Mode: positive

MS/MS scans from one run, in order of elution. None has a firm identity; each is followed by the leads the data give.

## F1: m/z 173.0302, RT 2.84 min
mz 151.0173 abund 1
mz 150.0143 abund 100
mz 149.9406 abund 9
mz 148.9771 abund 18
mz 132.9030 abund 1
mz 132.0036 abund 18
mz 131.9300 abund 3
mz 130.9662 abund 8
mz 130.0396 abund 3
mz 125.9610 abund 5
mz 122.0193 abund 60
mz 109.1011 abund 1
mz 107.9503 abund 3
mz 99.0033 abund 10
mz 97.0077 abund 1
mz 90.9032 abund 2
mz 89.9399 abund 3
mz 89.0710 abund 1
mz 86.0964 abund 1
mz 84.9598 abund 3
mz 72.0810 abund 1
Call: Likely inorganic or metal-containing ion. This scan alone may not settle the call. (p = 0.78)

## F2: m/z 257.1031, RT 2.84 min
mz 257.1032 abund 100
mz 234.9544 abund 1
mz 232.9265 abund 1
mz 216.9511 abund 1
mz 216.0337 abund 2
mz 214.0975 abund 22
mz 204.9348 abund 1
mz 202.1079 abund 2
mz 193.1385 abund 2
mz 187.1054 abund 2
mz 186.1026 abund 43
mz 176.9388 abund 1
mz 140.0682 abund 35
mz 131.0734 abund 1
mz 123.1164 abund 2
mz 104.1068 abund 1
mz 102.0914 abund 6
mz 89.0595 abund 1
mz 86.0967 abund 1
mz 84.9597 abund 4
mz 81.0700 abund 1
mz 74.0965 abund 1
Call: Likely Lumiflavin, Cc1cc2nc3c(O)nc(=O)nc-3n(C)c2cc1C (C13H12N4O2, [M+H]+). Class: Pteridines and derivatives. (p = 0.80).
Ranked candidates for C13H12N4O2 [M+H]+: 0.80 Lumiflavin, Cc1cc2nc3c(O)nc(=O)nc-3n(C)c2cc1C | 0.20 other
Annotated peaks: 186.1026 C11H12N3+ (loss of C2HNO2) | 214.0975 C12H12N3O+ (loss of HNCO) | 257.1032 C13H13N4O2+ precursor

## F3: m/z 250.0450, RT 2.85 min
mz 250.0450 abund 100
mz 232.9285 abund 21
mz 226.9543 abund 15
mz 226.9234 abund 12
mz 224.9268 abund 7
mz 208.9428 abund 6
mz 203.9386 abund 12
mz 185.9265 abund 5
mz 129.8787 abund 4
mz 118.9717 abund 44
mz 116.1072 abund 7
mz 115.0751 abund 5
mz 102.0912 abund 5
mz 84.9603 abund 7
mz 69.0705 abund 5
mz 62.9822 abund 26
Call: Likely inorganic or metal-containing ion. (p = 0.80)

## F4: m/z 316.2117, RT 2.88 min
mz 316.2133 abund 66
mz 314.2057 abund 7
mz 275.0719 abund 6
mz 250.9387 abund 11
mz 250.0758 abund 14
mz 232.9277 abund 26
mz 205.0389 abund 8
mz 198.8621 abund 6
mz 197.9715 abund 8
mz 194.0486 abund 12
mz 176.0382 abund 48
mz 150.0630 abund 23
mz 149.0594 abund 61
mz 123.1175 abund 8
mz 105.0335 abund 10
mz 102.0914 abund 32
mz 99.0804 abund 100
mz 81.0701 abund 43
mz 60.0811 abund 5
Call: Ion formula probably C16H30NO5+. This spectrum alone may not be enough to confirm it. (p = 0.78).
Annotated peaks: 60.0811 C3H10N+ | 81.0701 C6H9+ | 99.0804 C6H11O+ | 102.0914 C5H12NO+ | 105.0335 C7H5O+ | 123.1175 C9H15+ | 149.0594 C9H9O2+ | 316.2133 C16H30NO5+ precursor

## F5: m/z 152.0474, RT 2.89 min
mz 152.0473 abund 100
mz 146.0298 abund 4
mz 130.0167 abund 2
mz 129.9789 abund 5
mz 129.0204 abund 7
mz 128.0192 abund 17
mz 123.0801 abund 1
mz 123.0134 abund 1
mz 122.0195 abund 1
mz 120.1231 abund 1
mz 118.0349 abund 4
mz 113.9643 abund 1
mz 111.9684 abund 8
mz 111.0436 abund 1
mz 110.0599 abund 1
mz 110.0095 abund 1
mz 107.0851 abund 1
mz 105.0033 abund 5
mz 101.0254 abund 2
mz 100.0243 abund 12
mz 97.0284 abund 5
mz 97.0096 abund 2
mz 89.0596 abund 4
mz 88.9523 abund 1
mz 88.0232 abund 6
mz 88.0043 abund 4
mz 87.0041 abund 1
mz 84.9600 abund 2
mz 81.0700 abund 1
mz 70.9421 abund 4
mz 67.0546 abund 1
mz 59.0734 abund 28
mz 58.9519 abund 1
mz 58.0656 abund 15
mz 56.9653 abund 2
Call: Ion formula probably C6H11KNO+. Another ion of the same compound would help confirm this.

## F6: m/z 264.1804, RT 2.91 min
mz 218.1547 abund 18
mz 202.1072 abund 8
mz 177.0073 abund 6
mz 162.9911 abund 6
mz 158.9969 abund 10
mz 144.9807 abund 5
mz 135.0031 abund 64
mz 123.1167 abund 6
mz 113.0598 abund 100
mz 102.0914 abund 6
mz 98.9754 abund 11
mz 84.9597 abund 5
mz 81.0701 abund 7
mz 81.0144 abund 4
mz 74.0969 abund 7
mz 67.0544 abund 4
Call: Ion C12H26NO5+, likely [M+NH4]+ of C12H22O5; structure open. Some main peaks are unassigned, so the spectrum may be mixed.

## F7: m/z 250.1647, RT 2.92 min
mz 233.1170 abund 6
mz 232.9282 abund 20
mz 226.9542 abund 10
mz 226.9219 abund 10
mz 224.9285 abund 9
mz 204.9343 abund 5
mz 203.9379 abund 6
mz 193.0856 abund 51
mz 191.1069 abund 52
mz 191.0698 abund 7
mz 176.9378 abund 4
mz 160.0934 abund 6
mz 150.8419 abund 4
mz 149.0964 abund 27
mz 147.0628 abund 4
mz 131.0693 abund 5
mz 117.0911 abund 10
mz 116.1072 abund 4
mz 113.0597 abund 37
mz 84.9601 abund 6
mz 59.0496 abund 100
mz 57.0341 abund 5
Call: Ion C11H24NO5+, likely [M+NH4]+ of C11H20O5; structure open. (p = 0.81).
Annotated peaks: 57.0341 C3H5O+ | 59.0496 C3H7O+ | 113.0597 C6H9O2+ | 117.0911 C6H13O2+ | 149.0964 C10H13O+

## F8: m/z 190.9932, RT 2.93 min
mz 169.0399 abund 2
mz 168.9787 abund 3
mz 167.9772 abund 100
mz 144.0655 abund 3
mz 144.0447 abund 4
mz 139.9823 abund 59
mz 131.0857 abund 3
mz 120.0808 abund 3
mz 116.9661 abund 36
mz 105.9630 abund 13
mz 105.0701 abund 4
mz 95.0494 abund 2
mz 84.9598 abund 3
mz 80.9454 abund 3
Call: Likely inorganic or metal-containing ion. (p = 0.80)
